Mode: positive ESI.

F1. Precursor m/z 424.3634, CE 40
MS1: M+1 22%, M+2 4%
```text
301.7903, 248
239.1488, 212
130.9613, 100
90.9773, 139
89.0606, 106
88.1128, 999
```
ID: Tentative composition C22H50NO6+. Class: Organooxygen compounds. This scan alone may not settle the call. (p = 0.87). Eluted at 879 s.

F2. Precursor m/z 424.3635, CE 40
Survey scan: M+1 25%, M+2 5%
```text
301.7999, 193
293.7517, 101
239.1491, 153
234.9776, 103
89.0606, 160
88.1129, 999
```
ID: Tentative composition C22H50NO6+. Class: Organooxygen compounds. This scan alone may not settle the call. (p = 0.85). Eluted at 887 s.

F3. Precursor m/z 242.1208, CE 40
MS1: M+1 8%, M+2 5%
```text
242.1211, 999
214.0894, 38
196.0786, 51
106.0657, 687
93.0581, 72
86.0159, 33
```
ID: C12H20NO2S+; most likely C12H19NO2S as [M+H]+. No structure assigned. This scan alone may not settle the call. (p = 0.90). Eluted at 883 s.
Assigned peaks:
  93.0581: C6H7N+•
  106.0657: C7H8N+
  242.1211: C12H20NO2S+ (precursor)

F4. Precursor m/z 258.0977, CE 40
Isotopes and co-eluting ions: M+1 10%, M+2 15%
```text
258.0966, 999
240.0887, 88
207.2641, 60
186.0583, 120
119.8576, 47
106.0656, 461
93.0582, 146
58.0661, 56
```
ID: Neutral losses: H2O to 240.0887. Ranked ion formulas (unconfirmed): C11H16NO6+ 0.83. Top candidate: [M+H]+ of C11H15NO6. Assuming C11H16NO6+: fragment formulas: 240.0887 C11H14NO5+, 106.0656 C7H8N+, 58.0661 C3H8N+. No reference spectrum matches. Eluted at 888 s.

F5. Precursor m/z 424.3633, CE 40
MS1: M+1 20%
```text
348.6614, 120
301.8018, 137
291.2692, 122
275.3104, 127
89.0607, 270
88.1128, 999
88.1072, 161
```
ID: Ion formula C22H50NO6+; adduct and structure open. Class: Organooxygen compounds. This scan alone may not settle the call. (p = 0.97). Eluted at 900 s.
Assigned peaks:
  291.2692: C20H35O+

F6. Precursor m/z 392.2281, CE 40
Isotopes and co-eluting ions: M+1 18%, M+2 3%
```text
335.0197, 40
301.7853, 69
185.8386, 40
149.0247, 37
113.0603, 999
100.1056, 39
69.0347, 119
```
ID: Tentatively C=C(C)C(=O)OCCOCCOCCOCCOCCOC(=O)C(=C)C or a related isomer (C18H30O8, [M+NH4]+). (p = 0.52). Eluted at 889 s.
Possible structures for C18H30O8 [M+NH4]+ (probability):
  C=C(C)C(=O)OCCOCCOCCOCCOCCOC(=O)C(=C)C: 0.37
  something else: 0.63
Assigned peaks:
  69.0347: C4H5O+
  113.0603: C6H9O2+

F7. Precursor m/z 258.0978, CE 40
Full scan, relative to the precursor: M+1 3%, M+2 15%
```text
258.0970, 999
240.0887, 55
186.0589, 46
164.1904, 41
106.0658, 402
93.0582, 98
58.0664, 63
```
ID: Neutral losses: H2O to 240.0887. Ranked ion formulas (unconfirmed): C11H16NO6+ 0.74. Top candidate: [M+H]+ of C11H15NO6. Assuming C11H16NO6+: fragments: 240.0887 C11H14NO5+, 106.0658 C7H8N+, 58.0664 C3H8N+. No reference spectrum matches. Eluted at 883 s.

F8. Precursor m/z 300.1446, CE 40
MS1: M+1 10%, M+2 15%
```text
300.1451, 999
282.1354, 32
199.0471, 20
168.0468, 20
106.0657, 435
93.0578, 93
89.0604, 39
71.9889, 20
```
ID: Ranked ion formulas (unconfirmed): C14H22NO6+ 0.89. Top candidate: [M+H]+ of C14H21NO6. Assuming C14H22NO6+: fragments: 282.1354 C14H20NO5+, 106.0657 C7H8N+, 89.0604 C4H9O2+. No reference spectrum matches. Eluted at 880 s.

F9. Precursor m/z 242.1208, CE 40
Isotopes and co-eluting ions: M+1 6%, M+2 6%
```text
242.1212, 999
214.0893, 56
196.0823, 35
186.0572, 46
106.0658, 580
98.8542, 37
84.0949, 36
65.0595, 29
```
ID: Tentative composition C12H20NO2S+. This scan alone may not settle the call. (p = 0.85). Eluted at 895 s.
Assigned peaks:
  106.0658: C7H8N+
  242.1212: C12H20NO2S+ (precursor)

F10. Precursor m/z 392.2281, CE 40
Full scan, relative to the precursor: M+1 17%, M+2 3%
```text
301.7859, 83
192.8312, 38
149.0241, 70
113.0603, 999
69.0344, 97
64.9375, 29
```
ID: Tentatively C=C(C)C(=O)OCCOCCOCCOCCOCCOC(=O)C(=C)C or a related isomer (C18H30O8, [M+NH4]+). (p = 0.52). Eluted at 897 s.
Possible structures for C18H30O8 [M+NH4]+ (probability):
  C=C(C)C(=O)OCCOCCOCCOCCOCCOC(=O)C(=C)C: 0.37
  something else: 0.63
Assigned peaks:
  69.0344: C4H5O+
  113.0603: C6H9O2+
  149.0241: C8H5O3+

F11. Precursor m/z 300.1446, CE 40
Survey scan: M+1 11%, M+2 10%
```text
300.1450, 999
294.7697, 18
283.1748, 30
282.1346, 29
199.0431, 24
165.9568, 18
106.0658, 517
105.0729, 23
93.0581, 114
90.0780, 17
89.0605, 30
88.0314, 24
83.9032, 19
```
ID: Ranked ion formulas (unconfirmed): C14H22NO6+ 0.88. Top candidate: [M+H]+ of C14H21NO6. Assuming C14H22NO6+: peaks explained: 282.1346 C14H20NO5+, 106.0658 C7H8N+, 89.0605 C4H9O2+. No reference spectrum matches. Eluted at 896 s.

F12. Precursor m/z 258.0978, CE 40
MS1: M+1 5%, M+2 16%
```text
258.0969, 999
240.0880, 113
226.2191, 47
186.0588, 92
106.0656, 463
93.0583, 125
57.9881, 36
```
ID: Neutral losses: H2O to 240.0880. Ranked ion formulas (unconfirmed): C11H16NO6+ 0.83. Top candidate: [M+H]+ of C11H15NO6. Assuming C11H16NO6+: fragments: 240.0880 C11H14NO5+, 106.0656 C7H8N+. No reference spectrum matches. Eluted at 898 s.

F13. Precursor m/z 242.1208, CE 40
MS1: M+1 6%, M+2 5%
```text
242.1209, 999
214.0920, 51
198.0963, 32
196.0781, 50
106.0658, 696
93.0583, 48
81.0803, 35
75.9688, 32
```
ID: Ranked ion formulas (unconfirmed): C12H20NO2S+ 0.78. Top candidate: [M+H]+ of C12H19NO2S. Assuming C12H20NO2S+: peaks explained: 198.0963 C10H16NOS+, 106.0658 C7H8N+. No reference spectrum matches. Eluted at 887 s.

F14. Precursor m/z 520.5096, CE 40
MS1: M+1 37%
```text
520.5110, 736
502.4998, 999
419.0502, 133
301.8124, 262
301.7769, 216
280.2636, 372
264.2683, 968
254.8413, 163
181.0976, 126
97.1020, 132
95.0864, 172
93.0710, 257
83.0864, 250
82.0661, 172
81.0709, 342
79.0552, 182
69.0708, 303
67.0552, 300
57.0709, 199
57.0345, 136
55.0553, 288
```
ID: Tentatively the lipid Cer 34:1;O2 (C34H67NO3, [M+H-H2O]+). (p = 0.64). Eluted at 895 s.
Assigned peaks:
  55.0553: C4H7+
  57.0345: C3H5O+
  57.0709: C4H9+
  67.0552: C5H7+
  69.0708: C5H9+
  79.0552: C6H7+
  81.0709: C6H9+
  82.0661: C5H8N+
  83.0864: C6H11+
  93.0710: C7H9+
  95.0864: C7H11+
  97.1020: C7H13+
  502.4998: C34H64NO+
  520.5110: C34H66NO2+ (precursor)

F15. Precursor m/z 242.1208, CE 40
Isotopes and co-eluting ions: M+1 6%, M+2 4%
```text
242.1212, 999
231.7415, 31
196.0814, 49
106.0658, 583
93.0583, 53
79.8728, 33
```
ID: Tentative composition C12H20NO2S+. Class: Benzene and substituted derivatives. This scan alone may not settle the call. (p = 0.84). Eluted at 891 s.
Assigned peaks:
  106.0658: C7H8N+
  242.1212: C12H20NO2S+ (precursor)

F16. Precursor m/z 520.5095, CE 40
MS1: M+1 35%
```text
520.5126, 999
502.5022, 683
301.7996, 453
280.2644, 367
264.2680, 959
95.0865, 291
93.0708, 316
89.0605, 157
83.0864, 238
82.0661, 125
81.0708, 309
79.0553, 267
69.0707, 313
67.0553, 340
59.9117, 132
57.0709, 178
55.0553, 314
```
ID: Ion formula C34H66NO2+; adduct and structure open. (p = 0.99). Eluted at 891 s.
Assigned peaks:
  55.0553: C4H7+
  57.0709: C4H9+
  67.0553: C5H7+
  69.0707: C5H9+
  79.0553: C6H7+
  81.0708: C6H9+
  82.0661: C5H8N+
  83.0864: C6H11+
  93.0708: C7H9+
  95.0865: C7H11+
  280.2644: C18H34NO+
  502.5022: C34H64NO+
  520.5126: C34H66NO2+ (precursor)

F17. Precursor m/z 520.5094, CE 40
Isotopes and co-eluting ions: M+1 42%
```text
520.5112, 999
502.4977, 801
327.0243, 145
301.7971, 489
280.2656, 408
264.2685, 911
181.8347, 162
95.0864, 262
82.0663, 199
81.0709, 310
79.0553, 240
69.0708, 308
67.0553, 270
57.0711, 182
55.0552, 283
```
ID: Ion formula C34H66NO2+; adduct and structure open. Eluted at 899 s.

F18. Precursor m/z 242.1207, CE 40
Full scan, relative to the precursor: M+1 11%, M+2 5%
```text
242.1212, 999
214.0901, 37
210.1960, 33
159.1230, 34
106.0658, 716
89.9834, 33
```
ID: C12H20NO2S+; most likely C12H19NO2S as [M+H]+. No structure assigned. Class: Benzene and substituted derivatives. (p = 0.70). Eluted at 899 s.
Assigned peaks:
  106.0658: C7H8N+
  214.0901: C10H16NO2S+
  242.1212: C12H20NO2S+ (precursor)

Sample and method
Source: Homo sapiens; Rickettsia parkeri
Acquired on: Thermo Q Exactive HF hybrid Orbitrap
Strain: A549
Material: A549 cells
Time: 4 days
Treatment: Rickettsia parkeri infection
Dataset: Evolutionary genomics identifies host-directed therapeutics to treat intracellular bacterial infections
